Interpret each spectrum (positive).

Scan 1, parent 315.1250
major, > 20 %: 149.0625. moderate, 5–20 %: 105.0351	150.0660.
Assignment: Likely Diethylene glycol dibenzoate, O=C(OCCOCCOC(=O)c1ccccc1)c1ccccc1 (C18H18O5, [M+H]+). This scan alone may not settle the call. Estimated probability 0.83. RT 4.3 min.
Annotated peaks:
m/z 105.0351 C7H5O+ benzoyl
m/z 149.0625 C9H9O2+ (piece *CCOC(=O)c1ccccc1)
Ranked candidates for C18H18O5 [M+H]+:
Diethylene glycol dibenzoate, O=C(OCCOCCOC(=O)c1ccccc1)c1ccccc1 83%
something else 17%

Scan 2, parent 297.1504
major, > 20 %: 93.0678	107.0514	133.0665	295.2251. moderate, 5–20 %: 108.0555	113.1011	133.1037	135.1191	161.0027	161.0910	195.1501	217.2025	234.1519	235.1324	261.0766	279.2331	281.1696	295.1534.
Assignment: Ion formula probably C19H21O3+. Much of the strong signal is not assigned to this ion. RT 4.4 min.

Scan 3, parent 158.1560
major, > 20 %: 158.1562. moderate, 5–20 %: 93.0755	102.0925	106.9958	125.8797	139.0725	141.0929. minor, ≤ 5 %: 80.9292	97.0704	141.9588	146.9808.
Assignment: Ion formula probably C9H20NO+. The call may need more than this one scan. RT 4.4 min.

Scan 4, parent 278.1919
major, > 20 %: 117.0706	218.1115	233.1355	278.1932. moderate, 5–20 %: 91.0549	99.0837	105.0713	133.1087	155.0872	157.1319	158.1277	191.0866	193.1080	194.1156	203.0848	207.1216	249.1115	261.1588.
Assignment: Composition C20H24N+; not identified further. RT 4.4 min.

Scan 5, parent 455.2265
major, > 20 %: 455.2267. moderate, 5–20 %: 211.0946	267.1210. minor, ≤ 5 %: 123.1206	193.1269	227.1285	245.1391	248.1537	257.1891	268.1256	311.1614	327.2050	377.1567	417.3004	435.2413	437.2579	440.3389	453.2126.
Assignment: Ion formula probably C21H36NaO9+. This ion alone may not settle the call. RT 4.3 min.

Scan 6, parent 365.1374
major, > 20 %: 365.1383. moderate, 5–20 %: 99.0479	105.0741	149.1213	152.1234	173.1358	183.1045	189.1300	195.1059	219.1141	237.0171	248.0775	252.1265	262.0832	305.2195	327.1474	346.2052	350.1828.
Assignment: Ion formula probably C20H22NaO5+. This ion alone may not settle the call. RT 4.3 min.

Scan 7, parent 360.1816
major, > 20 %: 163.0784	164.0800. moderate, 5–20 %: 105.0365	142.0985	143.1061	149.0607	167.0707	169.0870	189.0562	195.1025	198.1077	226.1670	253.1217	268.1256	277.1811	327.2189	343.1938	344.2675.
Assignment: Likely Di(propylene glycol) dibenzoate, CC(COCC(C)OC(=O)c1ccccc1)OC(=O)c1ccccc1 or a close isomer (C20H22O5, [M+NH4]+). Estimated probability 0.70. RT 4.4 min.
Annotated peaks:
m/z 149.0607 C9H9O2+
m/z 163.0784 C10H11O2+
m/z 167.0707 C9H11O3+
m/z 169.0870 C9H13O3+
m/z 189.0562 C11H9O3+
m/z 195.1025 C11H15O3+
m/z 277.1811 C17H25O3+
Ranked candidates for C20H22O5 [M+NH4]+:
Di(propylene glycol) dibenzoate, CC(COCC(C)OC(=O)c1ccccc1)OC(=O)c1ccccc1 43%
2-(2-benzoyloxypropoxy)propyl benzoate, CC(COC(=O)c1ccccc1)OCC(C)OC(=O)c1ccccc1 13%
something else 44%

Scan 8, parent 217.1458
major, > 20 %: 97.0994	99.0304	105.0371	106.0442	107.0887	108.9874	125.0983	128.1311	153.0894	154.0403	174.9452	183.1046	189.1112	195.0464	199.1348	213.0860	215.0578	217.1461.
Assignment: Composition C11H21O4+; not identified further. This scan alone may not settle the call. Much of the strong signal is not assigned to this ion. RT 4.3 min.

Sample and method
Species: Homo sapiens
Instrument: maXis
Preparation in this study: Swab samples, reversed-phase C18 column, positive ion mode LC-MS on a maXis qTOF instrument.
This injection: material: skin swab, head; method: C18 column, positive mode, maXis
Title: Surferbiome Morocco
